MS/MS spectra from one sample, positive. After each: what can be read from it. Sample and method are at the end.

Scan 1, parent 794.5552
>33%:
325.2524 [C23H33O+]; 371.2583 [C24H35O3+]; 389.2687 [C24H37O4+]
8-33%:
147.1168 [C11H15+]; 326.2555; 353.2476 [C24H33O2+]; 372.2616; 390.2723; 406.2954 [C24H40NO4+]
<8%:
145.1013; 165.1276; 307.2414; 335.2369 [C24H31O+]; 354.2514; 407.2976
Annotation?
Ion C48H76NO8+, likely [2M+NH4]+ of C24H36O4; structure open. Class: Steroids and steroid derivatives. This ion alone may not settle the call. Estimated probability 0.81. Retention time: 289 s.

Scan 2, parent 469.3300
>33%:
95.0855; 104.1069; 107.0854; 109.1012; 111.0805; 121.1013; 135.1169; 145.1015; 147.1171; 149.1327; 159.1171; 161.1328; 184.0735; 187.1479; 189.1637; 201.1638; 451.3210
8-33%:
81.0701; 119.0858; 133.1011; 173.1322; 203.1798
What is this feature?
Neutral losses: H2O to 451.3210. Fragments with one fitting formula: 173.1322 C13H17+, 161.1328 C12H17+, 159.1171 C12H15+, 149.1327 C11H17+, 147.1171 C11H15+, 145.1015 C11H13+, 135.1169 C10H15+, 133.1011 C10H13+, 121.1013 C9H13+, 119.0858 C9H11+, 109.1012 C8H13+, 107.0854 C8H11+, 104.1069 C5H14NO+, 95.0855 C7H11+, 81.0701 C6H9+. Possible markers: 104.1069 (choline). Formula: undetermined. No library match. Retention time: 292 s.

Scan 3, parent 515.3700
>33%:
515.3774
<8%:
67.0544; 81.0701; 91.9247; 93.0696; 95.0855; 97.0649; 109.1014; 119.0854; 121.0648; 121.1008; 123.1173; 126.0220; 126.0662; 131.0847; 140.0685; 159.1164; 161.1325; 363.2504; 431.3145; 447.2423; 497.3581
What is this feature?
Neutral losses: H2O to 497.3581. Fragments with one fitting formula: 161.1325 C12H17+, 159.1164 C12H15+, 123.1173 C9H15+, 121.1008 C9H13+, 119.0854 C9H11+, 109.1014 C8H13+, 95.0855 C7H11+, 93.0696 C7H9+, 81.0701 C6H9+, 67.0544 C5H7+. Formula: undetermined. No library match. Retention time: 300 s.

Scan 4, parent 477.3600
>33%:
165.0912 [C10H13O2+]
8-33%:
69.0704 [C5H9+]; 81.0702 [C6H9+]; 83.0858 [C6H11+]; 93.0700 [C7H9+]; 95.0855 [C7H11+]; 107.0855 [C8H11+]; 109.1014 [C8H13+]; 121.1011 [C9H13+]; 123.1172 [C9H15+]; 133.1010 [C10H13+]; 135.1169 [C10H15+]; 147.1171 [C11H15+]; 149.0963 [C10H13O+]; 166.0946; 205.1229 [C13H17O2+]; 425.3419
<8%:
149.1335 [C11H17+]; 159.1170 [C12H15+]; 191.1066 [C12H15O2+]; 203.1064 [C13H15O2+]; 231.1382 [C15H19O2+]
Identity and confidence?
Ion C29H49O5+, likely [M+H]+ of C29H48O5; structure open. Class: Prenol lipids. Estimated probability 0.85. Retention time: 295 s.
Candidates for C29H48O5 [M+H]+, with the chance of each: 20% CC1=C(C)C(=O)C(CCC(C)(O)CCCC(C)CCCC(C)CCCC(C)C(=O)O)=C(C)C1=O | 80% none of these

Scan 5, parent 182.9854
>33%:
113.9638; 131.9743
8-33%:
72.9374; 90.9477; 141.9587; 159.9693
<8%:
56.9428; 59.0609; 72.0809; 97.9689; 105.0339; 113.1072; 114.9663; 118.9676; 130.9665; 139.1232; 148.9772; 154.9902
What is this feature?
Likely inorganic or metal-containing ion. Estimated probability 0.80. Retention time: 302 s.

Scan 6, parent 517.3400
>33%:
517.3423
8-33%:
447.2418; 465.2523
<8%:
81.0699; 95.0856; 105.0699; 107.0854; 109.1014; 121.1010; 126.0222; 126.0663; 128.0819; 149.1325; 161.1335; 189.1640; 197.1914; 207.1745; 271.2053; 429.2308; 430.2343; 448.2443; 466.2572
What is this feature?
Fragments with one fitting formula: 161.1335 C12H17+, 149.1325 C11H17+, 121.1010 C9H13+, 109.1014 C8H13+, 107.0854 C8H11+, 105.0699 C8H9+, 95.0856 C7H11+, 81.0699 C6H9+. Formula: undetermined. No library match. Retention time: 287 s.

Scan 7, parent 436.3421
>33%:
69.0703 [C5H9+]; 81.0702 [C6H9+]; 95.0856 [C7H11+]; 107.0857 [C8H11+]; 109.1010 [C8H13+]; 119.0856 [C9H11+]; 121.1011 [C9H13+]; 133.1013 [C10H13+]; 135.1169 [C10H15+]; 145.1012 [C11H13+]; 161.1326 [C12H17+]; 187.1484 [C14H19+]; 436.3431 [precursor]
8-33%:
79.0545 [C6H7+]; 93.0702 [C7H9+]; 105.0696 [C8H9+]; 123.1169 [C9H15+]; 126.0221; 147.1167 [C11H15+]; 149.0963 [C10H13O+]; 173.1327 [C13H17+]; 201.1640 [C15H21+]
Which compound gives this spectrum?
Ion formula C26H46NO4+; adduct and structure open. A better scan would help confirm this. Estimated probability 0.98. Retention time: 299 s.

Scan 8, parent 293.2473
>33%:
67.0546 [C5H7+]; 81.0701 [C6H9+]; 95.0856 [C7H11+ (C12H22O2 lost)]; 109.1012 [C8H13+ (C11H20O2 lost)]
8-33%:
69.0702 [C5H9+]; 83.0857 [C6H11+]; 93.0699 [C7H9+]; 107.0854 [C8H11+ (C11H22O2 lost)]; 121.1012 [C9H13+ (C10H20O2 lost)]; 123.1168 [C9H15+ (C10H18O2 lost)]; 135.1168 [C10H15+ (C9H18O2 lost)]; 137.1325 [C10H17+ (C9H16O2 lost)]; 149.1326 [C11H17+ (C8H16O2 lost)]; 159.1171 [C12H15+ (C7H18O2 lost)]; 173.1326; 243.2108 [C18H27+ (CH6O2 lost)]; 261.2206 [C18H29O+ (CH4O lost)]; 293.2469 [precursor]
<8%:
79.0544 [C6H7+]; 96.0889; 131.0856 [C10H11+ (C9H22O2 lost)]; 151.1480 [C11H19+ (C8H14O2 lost)]
What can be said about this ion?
Tentatively the lipid FA 18:3 methyl ester (C19H32O2, [M+H]+). Estimated probability 0.59. Retention time: 289 s.

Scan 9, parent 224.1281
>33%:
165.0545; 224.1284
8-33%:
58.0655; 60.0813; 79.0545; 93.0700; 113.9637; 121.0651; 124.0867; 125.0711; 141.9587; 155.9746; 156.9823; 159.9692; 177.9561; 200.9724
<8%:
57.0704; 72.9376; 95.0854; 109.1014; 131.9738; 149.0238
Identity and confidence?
Tentative composition C12H18NO3+. Retention time: 281 s.

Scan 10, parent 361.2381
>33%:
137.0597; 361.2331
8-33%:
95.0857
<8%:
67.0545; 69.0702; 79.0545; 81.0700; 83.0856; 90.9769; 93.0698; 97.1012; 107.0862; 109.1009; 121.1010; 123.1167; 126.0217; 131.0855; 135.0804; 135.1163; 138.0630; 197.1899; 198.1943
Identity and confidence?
Formula candidates: C22H33O4+ 0.67. Under C22H33O4+: assigned ions: 137.0597 C8H9O2+, 131.0855 C10H11+, 109.1009 C8H13+, 95.0857 C7H11+, 93.0698 C7H9+, 81.0700 C6H9+, 79.0545 C6H7+, 67.0545 C5H7+. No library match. Retention time: 303 s.

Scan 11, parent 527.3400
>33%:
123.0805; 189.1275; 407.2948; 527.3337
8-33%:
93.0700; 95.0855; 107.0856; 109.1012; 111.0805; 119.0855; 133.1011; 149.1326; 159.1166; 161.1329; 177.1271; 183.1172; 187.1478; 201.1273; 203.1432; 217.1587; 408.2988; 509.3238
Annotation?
Fragments with one fitting formula: 161.1329 C12H17+, 159.1166 C12H15+, 149.1326 C11H17+, 133.1011 C10H13+, 119.0855 C9H11+, 109.1012 C8H13+, 107.0856 C8H11+, 95.0855 C7H11+, 93.0700 C7H9+. Formula candidates: C29H51O6S+ 0.29; C32H47O6+ 0.15. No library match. Retention time: 296 s.

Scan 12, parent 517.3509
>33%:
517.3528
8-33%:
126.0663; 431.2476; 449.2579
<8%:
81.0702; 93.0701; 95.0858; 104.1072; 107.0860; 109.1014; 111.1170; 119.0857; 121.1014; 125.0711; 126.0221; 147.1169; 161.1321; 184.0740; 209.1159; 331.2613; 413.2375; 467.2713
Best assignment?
Tentative composition C31H49O6+. A better scan would help confirm this. Retention time: 297 s.

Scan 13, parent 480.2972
>33%:
126.0220; 149.0965 [C10H13O+]; 320.1529
8-33%:
69.0702 [C5H9+]; 81.0700 [C6H9+]; 93.0699 [C7H9+]; 95.0859 [C7H11+]; 105.0698 [C8H9+]; 107.0856 [C8H11+]; 109.1012 [C8H13+]; 119.0856 [C9H11+]; 121.1010 [C9H13+]; 133.1011 [C10H13+]; 135.1169 [C10H15+]; 149.1324 [C11H17+]; 159.1169 [C12H15+]; 165.0910 [C10H13O2+]; 177.1272 [C12H17O+]; 189.1274 [C13H17O+]; 338.1643
<8%:
67.0547 [C5H7+]; 427.3191
Identity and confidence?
Tentative composition C26H42NO7+. The call may need more than this one scan. Estimated probability 0.68. Retention time: 296 s.

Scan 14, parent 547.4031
>33%:
189.1639 [C14H21+]; 203.1797 [C15H23+]; 409.3459 [C29H45O+ (C4H10O5 lost)]
8-33%:
95.0857 [C7H11+]; 107.0857 [C8H11+]; 109.1015 [C8H13+]; 119.0856 [C9H11+]; 121.1012 [C9H13+]; 133.1014 [C10H13+]; 147.1171 [C11H15+]; 149.1325 [C11H17+]; 161.1329 [C12H17+]; 163.1486 [C12H19+]; 175.1477 [C13H19+]; 177.1638 [C13H21+]; 187.1483 [C14H19+]; 191.1793 [C14H23+]; 201.1638 [C15H21+]; 204.1829; 205.1589 [C14H21O+]; 391.3374; 410.3512
Best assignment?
Ion C33H55O6+, likely [M+H]+ of C33H54O6; structure open. A better scan would help confirm this. Estimated probability 0.74. Retention time: 301 s.

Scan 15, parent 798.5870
>33%:
309.2570 [C23H33+]; 355.2634 [C24H35O2+]; 373.2739 [C24H37O3+]; 391.2844 [C24H39O4+]
8-33%:
145.1012 [C11H13+]; 310.2605; 337.2523 [C24H33O+]; 356.2668; 374.2775; 392.2877
<8%:
149.1326 [C11H17+]; 199.1481; 201.1637; 215.1794; 245.1532; 255.1742; 319.2414; 327.2684; 338.2550
Identity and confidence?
Likely 12-Ketolithocholic acid, CC(CCC(=O)O)C1CCC2C3CCC4CC(O)CCC4(C)C3CC(=O)C12C or a close isomer (C24H38O4, [2M+NH4]+). Class: Steroids and steroid derivatives. This ion alone may not settle the call. Estimated probability 0.78. Retention time: 286 s.

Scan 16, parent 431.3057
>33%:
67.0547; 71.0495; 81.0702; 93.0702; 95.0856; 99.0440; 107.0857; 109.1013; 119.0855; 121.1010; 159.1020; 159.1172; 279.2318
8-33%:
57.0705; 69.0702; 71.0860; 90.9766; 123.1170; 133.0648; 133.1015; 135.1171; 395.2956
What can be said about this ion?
Fragments with one fitting formula: 159.1172 C12H15+, 159.1020 C8H15O3+, 135.1171 C10H15+, 133.1015 C10H13+, 123.1170 C9H15+, 121.1010 C9H13+, 119.0855 C9H11+, 109.1013 C8H13+, 107.0857 C8H11+, 95.0856 C7H11+, 93.0702 C7H9+, 81.0702 C6H9+, 71.0860 C5H11+, 71.0495 C4H7O+, 69.0702 C5H9+, 67.0547 C5H7+, 57.0705 C4H9+. Formula: undetermined. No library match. Retention time: 303 s.

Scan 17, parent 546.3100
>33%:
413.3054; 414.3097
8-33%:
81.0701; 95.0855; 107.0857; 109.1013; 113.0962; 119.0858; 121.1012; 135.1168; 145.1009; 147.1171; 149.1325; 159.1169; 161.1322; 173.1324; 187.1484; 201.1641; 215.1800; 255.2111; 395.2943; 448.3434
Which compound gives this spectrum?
Fragments with one fitting formula: 173.1324 C13H17+, 161.1322 C12H17+, 159.1169 C12H15+, 149.1325 C11H17+, 147.1171 C11H15+, 145.1009 C11H13+, 135.1168 C10H15+, 121.1012 C9H13+, 119.0858 C9H11+, 109.1013 C8H13+, 107.0857 C8H11+, 95.0855 C7H11+, 81.0701 C6H9+. Formula: undetermined. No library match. Retention time: 280 s.

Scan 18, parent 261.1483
>33%:
90.9769; 201.1274 [C14H17O+ (C2H4O2 lost)]; 261.1504 [precursor]
8-33%:
57.0703 [C4H9+]; 95.0852 [C7H11+ (C9H10O3 lost)]; 225.1316; 243.1371 [C16H19O2+ (H2O lost)]
<8%:
67.0547 [C5H7+ (C11H14O3 lost)]; 81.0702 [C6H9+ (C10H12O3 lost)]; 99.0441 [C5H7O2+ (C11H14O lost)]; 109.1013 [C8H13+ (C8H8O3 lost)]; 119.0856 [C9H11+ (C7H10O3 lost)]; 135.0804 [C9H11O+ (C7H10O2 lost)]; 147.0808 [C10H11O+ (C6H10O2 lost)]; 177.0863; 205.1215 [C13H17O2+ (C3H4O lost)]; 215.1433 [C15H19O+ (CH2O2 lost)]; 216.1274; 216.1466
Which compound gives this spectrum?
Ion C16H21O3+, likely [M+H]+ of C16H20O3; structure open. Estimated probability 0.78. Retention time: 282 s.

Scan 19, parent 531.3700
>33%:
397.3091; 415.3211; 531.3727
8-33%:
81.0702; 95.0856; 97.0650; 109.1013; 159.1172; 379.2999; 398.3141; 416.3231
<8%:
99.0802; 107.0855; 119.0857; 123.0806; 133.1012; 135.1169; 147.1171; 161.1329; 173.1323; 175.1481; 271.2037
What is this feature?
Fragments with one fitting formula: 173.1323 C13H17+, 161.1329 C12H17+, 159.1172 C12H15+, 147.1171 C11H15+, 135.1169 C10H15+, 133.1012 C10H13+, 119.0857 C9H11+, 109.1013 C8H13+, 107.0855 C8H11+, 95.0856 C7H11+, 81.0702 C6H9+. Formula: undetermined. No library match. Retention time: 294 s.

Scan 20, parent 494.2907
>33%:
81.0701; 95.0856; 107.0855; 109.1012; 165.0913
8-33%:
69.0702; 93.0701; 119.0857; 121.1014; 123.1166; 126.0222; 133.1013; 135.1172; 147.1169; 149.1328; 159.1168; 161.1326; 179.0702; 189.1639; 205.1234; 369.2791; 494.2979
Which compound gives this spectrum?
Fragments with one fitting formula: 161.1326 C12H17+, 159.1168 C12H15+, 149.1328 C11H17+, 147.1169 C11H15+, 135.1172 C10H15+, 133.1013 C10H13+, 123.1166 C9H15+, 121.1014 C9H13+, 119.0857 C9H11+, 109.1012 C8H13+, 107.0855 C8H11+, 95.0856 C7H11+, 93.0701 C7H9+, 81.0701 C6H9+, 69.0702 C5H9+. Formula candidates: C30H40NO5+ 0.46; C27H44NO5S+ 0.12. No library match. Retention time: 303 s.

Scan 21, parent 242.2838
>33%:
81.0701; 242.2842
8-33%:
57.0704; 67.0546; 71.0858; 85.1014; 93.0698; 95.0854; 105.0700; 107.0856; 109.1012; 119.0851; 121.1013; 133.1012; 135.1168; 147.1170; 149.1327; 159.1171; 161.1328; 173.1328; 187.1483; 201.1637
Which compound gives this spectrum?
Ion formula C16H36N+; adduct and structure open. Retention time: 297 s.

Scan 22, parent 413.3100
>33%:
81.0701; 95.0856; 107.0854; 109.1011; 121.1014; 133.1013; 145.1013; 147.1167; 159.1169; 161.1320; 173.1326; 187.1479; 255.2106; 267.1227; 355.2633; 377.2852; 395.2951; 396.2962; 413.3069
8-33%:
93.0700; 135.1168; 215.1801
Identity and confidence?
Fragments with one fitting formula: 173.1326 C13H17+, 161.1320 C12H17+, 159.1169 C12H15+, 147.1167 C11H15+, 145.1013 C11H13+, 135.1168 C10H15+, 133.1013 C10H13+, 121.1014 C9H13+, 109.1011 C8H13+, 107.0854 C8H11+, 95.0856 C7H11+, 93.0700 C7H9+, 81.0701 C6H9+. Formula: undetermined. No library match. Retention time: 280 s.

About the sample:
Organism: Mus musculus
MS platform: Q Exactive
Preparation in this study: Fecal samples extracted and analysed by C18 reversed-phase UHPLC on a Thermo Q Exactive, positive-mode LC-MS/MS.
Strain: C57BL/6N
Time: day 4 of sleep disruption
Method: C18 RP UHPLC, Q Exactive, positive mode
Material: feces
Medium: high-fat diet
Latitude and longitude as deposited: 42.06 N, 87.67 W
Treatment: control (no sleep disruption)
Data set: ONR MouseStudy
Accession: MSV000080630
